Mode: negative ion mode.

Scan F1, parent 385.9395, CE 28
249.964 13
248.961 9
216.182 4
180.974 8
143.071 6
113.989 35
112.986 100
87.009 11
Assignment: Reads as inorganic or metal-containing ion. It comes off at 1.4 min.

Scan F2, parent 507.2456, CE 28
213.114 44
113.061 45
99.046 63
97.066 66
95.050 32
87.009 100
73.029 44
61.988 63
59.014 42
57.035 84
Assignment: Tentative composition C23H39O12-. The spectrum may be mixed. It comes off at 1.6 min.
Peak formulas, by exact mass: 57.035: C3H5O-; 59.014: C2H3O2-; 73.029: C3H5O2-; 87.009: C3H3O3-; 95.050: C6H7O-; 97.066: C6H9O-; 99.046: C5H7O2-; 113.061: C6H9O2-; 213.114: C11H17O4-

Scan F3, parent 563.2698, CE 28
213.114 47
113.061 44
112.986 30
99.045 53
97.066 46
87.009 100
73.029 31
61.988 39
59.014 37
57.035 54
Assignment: Tentative composition C26H43O13-. Another ion of the same compound would help confirm this. The spectrum may be mixed. It comes off at 1.6 min.
Peak formulas, by exact mass: 57.035: C3H5O-; 59.014: C2H3O2-; 73.029: C3H5O2-; 87.009: C3H3O3-; 97.066: C6H9O-; 99.045: C5H7O2-; 113.061: C6H9O2-; 213.114: C11H17O4-

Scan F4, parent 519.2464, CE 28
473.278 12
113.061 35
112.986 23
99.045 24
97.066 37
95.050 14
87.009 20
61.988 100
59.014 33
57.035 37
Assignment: Tentative composition C24H39O12-. The spectrum may be mixed. It comes off at 1.8 min.
Peak formulas, by exact mass: 57.035: C3H5O-; 59.014: C2H3O2-; 87.009: C3H3O3-; 95.050: C6H7O-; 97.066: C6H9O-; 99.045: C5H7O2-; 113.061: C6H9O2-

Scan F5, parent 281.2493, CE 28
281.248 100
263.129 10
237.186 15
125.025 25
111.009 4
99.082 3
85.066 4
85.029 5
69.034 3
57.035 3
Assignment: Tentative composition C18H33O2-. The spectrum may be mixed. It comes off at 1.9 min.

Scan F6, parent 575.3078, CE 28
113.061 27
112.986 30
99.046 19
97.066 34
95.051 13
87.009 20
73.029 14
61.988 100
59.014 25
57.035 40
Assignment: By mass alone: 113.061 C6H9O2-, 99.046 C5H7O2-, 97.066 C6H9O-, 95.051 C6H7O-, 87.009 C3H3O3-, 73.029 C3H5O2-, 59.014 C2H3O2-, 57.035 C3H5O-. Formula: undetermined. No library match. The spectrum may be mixed. It comes off at 1.9 min.

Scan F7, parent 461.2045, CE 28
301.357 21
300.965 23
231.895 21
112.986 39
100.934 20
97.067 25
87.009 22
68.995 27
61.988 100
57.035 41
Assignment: Tentative composition C21H33O11-. This scan alone may not settle the call. Much of the strong signal is not assigned to this ion. The spectrum may be mixed. It comes off at 2.3 min.

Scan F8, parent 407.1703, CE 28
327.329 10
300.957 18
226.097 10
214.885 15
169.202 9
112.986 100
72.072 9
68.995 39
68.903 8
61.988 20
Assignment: Tentative composition C19H26F3O6-. Another ion of the same compound would help confirm this. It comes off at 2.3 min.
Peak formulas, by exact mass: 112.986: C2F3O2-; 226.097: C13H13F3-•

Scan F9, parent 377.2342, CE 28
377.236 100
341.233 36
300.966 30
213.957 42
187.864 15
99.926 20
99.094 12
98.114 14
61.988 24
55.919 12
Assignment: Tentative composition C22H33O5-. Much of the strong signal is not assigned to this ion. The spectrum may be mixed. It comes off at 2.4 min.

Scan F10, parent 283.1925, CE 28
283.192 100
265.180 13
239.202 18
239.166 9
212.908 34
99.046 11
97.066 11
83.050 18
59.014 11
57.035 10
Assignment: Tentative composition C16H27O4-. The spectrum may be mixed. It comes off at 3.0 min.
Chance of each structure for C16H28O4 [M-H]-: 10-Hexyl-11,12-dioxatricyclo[7.2.1.01,6]dodecane-2,3-diol, CCCCCCC1OC23OC1CCC2CCC(O)C3O, p=9%; Koninginin A, CCCCCCC1OC23OC1CCC2C(O)CCC3O, p=6%; Koninginin C, CCCCCCC1OC23OC1CCC2CC(O)CC3O, p=4%; not listed, p=81%
Peak formulas, by exact mass: 57.035: C3H5O-; 59.014: C2H3O2-; 83.050: C5H7O-; 97.066: C6H9O-; 99.046: C5H7O2-; 239.166: C14H23O3- loss of C2H4O; 239.202: C15H27O2- loss of CO2; 265.180: C16H25O3- loss of H2O; 283.192: C16H27O4- (precursor)

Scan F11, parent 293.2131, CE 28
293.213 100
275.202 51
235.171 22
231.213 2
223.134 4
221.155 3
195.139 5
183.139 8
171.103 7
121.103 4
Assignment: A weak lead: FA 18:3;O, C18H30O3, [M-H]-. It comes off at 3.1 min.
Peak formulas, by exact mass: 121.103: C9H13-; 171.103: C9H15O3-; 183.139: C11H19O2-; 195.139: C12H19O2- loss of C6H10O; 221.155: C14H21O2- loss of C4H8O; 223.134: C13H19O3- loss of C5H10; 231.213: C17H27- loss of CH2O3; 235.171: C15H23O2- loss of C3H6O; 275.202: C18H27O2- loss of H2O; 293.213: C18H29O3- (precursor)

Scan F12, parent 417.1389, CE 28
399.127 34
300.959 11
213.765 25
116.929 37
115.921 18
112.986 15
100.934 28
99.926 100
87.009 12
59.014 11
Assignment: By mass alone: 87.009 C3H3O3-, 59.014 C2H3O2-. Formula: undetermined. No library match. The spectrum may be mixed. It comes off at 3.5 min.

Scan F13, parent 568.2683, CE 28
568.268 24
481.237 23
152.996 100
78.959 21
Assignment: A weak lead: LPS 22:6, C28H44NO9P, [M-H]-. It comes off at 3.5 min.
Peak formulas, by exact mass: 78.959: O3P-; 152.996: C3H6O5P-; 481.237: C25H38O7P- loss of C3H5NO2; 568.268: C28H43NO9P- (precursor)

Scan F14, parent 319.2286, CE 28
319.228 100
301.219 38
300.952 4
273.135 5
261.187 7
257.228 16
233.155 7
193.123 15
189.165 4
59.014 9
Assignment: Likely formula C20H32O3 ([M-H]-, ion C20H31O3-). Class: Fatty Acyls. It comes off at 3.6 min.
Peak formulas, by exact mass: 59.014: C2H3O2-; 189.165: C14H21-; 193.123: C12H17O2-; 233.155: C15H21O2- loss of C5H10O; 257.228: C19H29- loss of CH2O3; 261.187: C17H25O2- loss of C3H6O; 301.219: C20H29O2- loss of H2O; 319.228: C20H31O3- (precursor)

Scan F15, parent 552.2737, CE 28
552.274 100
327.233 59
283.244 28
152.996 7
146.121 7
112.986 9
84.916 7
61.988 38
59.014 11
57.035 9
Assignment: By mass alone: 59.014 C2H3O2-, 57.035 C3H5O-. Formula: undetermined. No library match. It comes off at 3.7 min.

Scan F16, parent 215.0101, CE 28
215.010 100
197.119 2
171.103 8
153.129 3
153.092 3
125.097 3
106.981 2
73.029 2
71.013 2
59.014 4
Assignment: By mass alone: 59.014 C2H3O2-. Formula: undetermined. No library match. The spectrum may be mixed. It comes off at 3.8 min.

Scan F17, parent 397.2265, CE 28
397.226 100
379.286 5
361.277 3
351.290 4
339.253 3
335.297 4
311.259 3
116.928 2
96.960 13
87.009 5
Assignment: Tentative composition C18H37O7S-. The spectrum may be mixed. It comes off at 4.1 min.

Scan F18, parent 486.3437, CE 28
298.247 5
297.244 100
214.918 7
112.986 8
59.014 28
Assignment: Formula candidates: C26H48NO7- (48% of fragment height). Assuming C26H48NO7-: fragment formulas: 297.244 C18H33O3-, 59.014 C2H3O2-. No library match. It comes off at 4.3 min.

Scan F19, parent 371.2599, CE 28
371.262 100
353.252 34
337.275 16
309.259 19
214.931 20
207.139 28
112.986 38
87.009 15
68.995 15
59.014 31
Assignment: Tentative composition C24H35O3-. The spectrum may be mixed. It comes off at 4.5 min.

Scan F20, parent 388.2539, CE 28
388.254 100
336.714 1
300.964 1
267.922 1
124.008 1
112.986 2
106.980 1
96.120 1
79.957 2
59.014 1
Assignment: A weak lead: FA 18:1 amide of taurine, C20H39NO4S, [M-H]-. It comes off at 4.9 min.

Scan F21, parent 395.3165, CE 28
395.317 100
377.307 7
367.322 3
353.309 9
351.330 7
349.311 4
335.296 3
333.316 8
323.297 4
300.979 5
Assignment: Ion formula C24H43O4-; adduct and structure open. Another ion of the same compound would help confirm this. It comes off at 5.3 min.
Peak formulas, by exact mass: 323.297: C21H39O2- loss of C3H4O2; 333.316: C23H41O- loss of CH2O3; 335.296: C22H39O2- loss of C2H4O2; 349.311: C23H41O2- loss of CH2O2; 367.322: C23H43O3- loss of CO; 377.307: C24H41O3- loss of H2O; 395.317: C24H43O4- (precursor)

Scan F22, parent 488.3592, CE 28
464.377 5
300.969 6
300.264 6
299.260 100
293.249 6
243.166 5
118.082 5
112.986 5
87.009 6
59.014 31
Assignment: Tentative composition C26H50NO7-. Class: Fatty Acyls. It comes off at 5.3 min.
Peak formulas, by exact mass: 59.014: C2H3O2-; 87.009: C3H3O3-; 293.249: C19H33O2-; 299.260: C18H35O3-

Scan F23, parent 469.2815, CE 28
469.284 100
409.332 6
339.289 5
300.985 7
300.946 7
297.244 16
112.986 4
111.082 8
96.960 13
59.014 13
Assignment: By mass alone: 111.082 C7H11O-, 59.014 C2H3O2-. Formula: undetermined. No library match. The spectrum may be mixed. It comes off at 5.4 min.

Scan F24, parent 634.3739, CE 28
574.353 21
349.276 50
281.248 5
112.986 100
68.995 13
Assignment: Likely formula C30H56NO8P ([M+HCOO]-, ion C31H57NO10P-). Much of the strong signal is not assigned to this ion. It comes off at 5.4 min.

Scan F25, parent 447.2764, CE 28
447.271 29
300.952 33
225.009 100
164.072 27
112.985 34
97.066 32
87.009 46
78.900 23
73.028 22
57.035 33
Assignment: By mass alone: 87.009 C3H3O3-, 57.035 C3H5O-. Formula: undetermined. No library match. It comes off at 5.5 min.

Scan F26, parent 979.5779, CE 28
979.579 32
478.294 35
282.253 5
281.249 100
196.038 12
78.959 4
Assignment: Tentative composition C46H90N2NaO14P2-. Another ion of the same compound would help confirm this. It comes off at 5.6 min.
Peak formulas, by exact mass: 78.959: O3P-; 281.249: C18H33O2-; 979.579: C46H90N2NaO14P2- (precursor)

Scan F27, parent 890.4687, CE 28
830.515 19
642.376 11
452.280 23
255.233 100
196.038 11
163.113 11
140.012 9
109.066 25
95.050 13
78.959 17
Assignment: By mass alone: 163.113 C11H15O-, 109.066 C7H9O-, 95.050 C6H7O-. Formula: undetermined. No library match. It comes off at 6.0 min.

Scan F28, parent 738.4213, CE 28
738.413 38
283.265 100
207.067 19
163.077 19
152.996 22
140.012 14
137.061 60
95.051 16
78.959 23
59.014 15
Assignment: By mass alone: 95.051 C6H7O-, 59.014 C2H3O2-. Formula: undetermined. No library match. It comes off at 6.1 min.

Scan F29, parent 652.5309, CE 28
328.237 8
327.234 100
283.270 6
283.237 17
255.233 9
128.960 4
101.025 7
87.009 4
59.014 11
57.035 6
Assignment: By mass alone: 101.025 C4H5O3-, 59.014 C2H3O2-, 57.035 C3H5O-. Formula: undetermined. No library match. It comes off at 6.2 min.

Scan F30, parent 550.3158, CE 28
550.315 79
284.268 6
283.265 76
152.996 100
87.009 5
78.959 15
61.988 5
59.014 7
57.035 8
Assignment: Tentative composition C26H49NO9P-. Class: Glycerophospholipids. It comes off at 6.2 min.
Chance of each structure for C26H50NO9P [M-H]-: CCCCCCCCCCCCCCCCCC(=O)OCC(O)COP(=O)(O)OC1CNC(C(=O)O)C1, p=13%; CCCCCCCCCCCCCCCCCC(=O)OCC(COP(=O)(O)OCCNC=O)OC(C)=O (in silico), p=3%; not listed, p=84%
Peak formulas, by exact mass: 57.035: C3H5O-; 59.014: C2H3O2-; 78.959: O3P-; 87.009: C3H3O3-; 152.996: C3H6O5P-; 283.265: C18H35O2-; 550.315: C26H49NO9P- (precursor)

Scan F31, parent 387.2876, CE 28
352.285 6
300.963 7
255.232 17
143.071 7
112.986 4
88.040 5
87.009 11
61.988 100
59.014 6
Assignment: Formula candidates: C20H39N2O5- (73% of fragment height). Assuming C20H39N2O5-: peaks explained: 255.232 C16H31O2-, 143.071 C7H11O3-, 88.040 C3H6NO2-, 87.009 C3H3O3-, 59.014 C2H3O2-. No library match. It comes off at 6.2 min.

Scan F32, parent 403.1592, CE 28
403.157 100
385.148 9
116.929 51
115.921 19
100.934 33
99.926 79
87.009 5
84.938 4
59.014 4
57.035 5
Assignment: Mass differences fit H2O to 385.148. By mass alone: 87.009 C3H3O3-, 57.035 C3H5O-. Formula: undetermined. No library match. It comes off at 6.3 min.

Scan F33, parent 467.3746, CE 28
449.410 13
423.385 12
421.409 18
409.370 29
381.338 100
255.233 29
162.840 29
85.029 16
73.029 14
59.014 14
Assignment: Tentative composition C28H51O5-. The spectrum may be mixed. It comes off at 6.7 min.
Peak formulas, by exact mass: 59.014: C2H3O2-; 73.029: C3H5O2-; 85.029: C4H5O2-; 255.233: C16H31O2-; 381.338: C24H45O3- loss of C4H6O2; 409.370: C26H49O3- loss of C2H2O2; 423.385: C27H51O3- loss of CO2

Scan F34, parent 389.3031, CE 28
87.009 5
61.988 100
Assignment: By mass alone: 87.009 C3H3O3-. Formula candidates: C20H41N2O5- (55% of fragment height). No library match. It comes off at 7.0 min.

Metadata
Sample origin: Mus musculus
Mass spectrometer: Thermo Q Exactive HF hybrid Orbitrap
Sample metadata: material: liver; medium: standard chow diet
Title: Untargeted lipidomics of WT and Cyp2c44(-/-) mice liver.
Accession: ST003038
